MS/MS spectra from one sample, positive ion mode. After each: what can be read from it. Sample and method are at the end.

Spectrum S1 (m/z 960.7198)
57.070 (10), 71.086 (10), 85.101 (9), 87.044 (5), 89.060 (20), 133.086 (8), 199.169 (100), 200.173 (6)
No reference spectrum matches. Formula: undetermined. By mass alone: 89.060 C4H9O2+, 87.044 C4H7O2+, 85.101 C6H13+, 71.086 C5H11+, 57.070 C4H9+. tR 9.2 min.

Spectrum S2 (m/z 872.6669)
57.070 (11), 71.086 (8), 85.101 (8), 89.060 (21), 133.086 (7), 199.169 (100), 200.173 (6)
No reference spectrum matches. Formula: undetermined. By mass alone: 89.060 C4H9O2+, 85.101 C6H13+, 71.086 C5H11+, 57.070 C4H9+. tR 9.3 min.

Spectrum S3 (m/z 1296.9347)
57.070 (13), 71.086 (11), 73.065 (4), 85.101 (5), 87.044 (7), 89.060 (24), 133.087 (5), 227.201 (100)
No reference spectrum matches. Formula: undetermined. By mass alone: 89.060 C4H9O2+, 87.044 C4H7O2+, 85.101 C6H13+, 71.086 C5H11+, 57.070 C4H9+. tR 9.4 min.

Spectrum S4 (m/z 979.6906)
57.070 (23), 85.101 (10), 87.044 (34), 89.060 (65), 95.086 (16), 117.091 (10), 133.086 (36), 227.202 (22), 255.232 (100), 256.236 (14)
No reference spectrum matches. Formula: undetermined. By mass alone: 117.091 C6H13O2+, 95.086 C7H11+, 89.060 C4H9O2+, 87.044 C4H7O2+, 85.101 C6H13+, 57.070 C4H9+. tR 9.4 min.

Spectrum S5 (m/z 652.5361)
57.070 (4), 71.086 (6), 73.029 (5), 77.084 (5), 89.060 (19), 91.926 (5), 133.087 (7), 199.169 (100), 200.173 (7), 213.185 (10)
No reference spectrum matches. Tentative formulas, best first: C35H74NO9+ 0.51. Under C35H74NO9+: fragments: 213.185 C13H25O2+, 199.169 C12H23O2+, 73.029 C3H5O2+, 71.086 C5H11+, 57.070 C4H9+. tR 9.5 min.

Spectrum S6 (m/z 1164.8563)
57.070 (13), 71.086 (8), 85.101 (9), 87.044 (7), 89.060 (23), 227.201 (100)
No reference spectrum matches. Formula: undetermined. By mass alone: 89.060 C4H9O2+, 87.044 C4H7O2+, 85.101 C6H13+, 71.086 C5H11+, 57.070 C4H9+. tR 9.5 min.

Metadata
Organism or sample type: Homo sapiens
Instrument: Q Exactive
Preparation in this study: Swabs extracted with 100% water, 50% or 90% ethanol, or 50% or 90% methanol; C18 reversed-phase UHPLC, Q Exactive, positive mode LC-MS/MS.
Swab type: S1
Method: C18 RP-UHPLC Q Exactive positive
Extract: 50% ethanol
Material: feces
Study: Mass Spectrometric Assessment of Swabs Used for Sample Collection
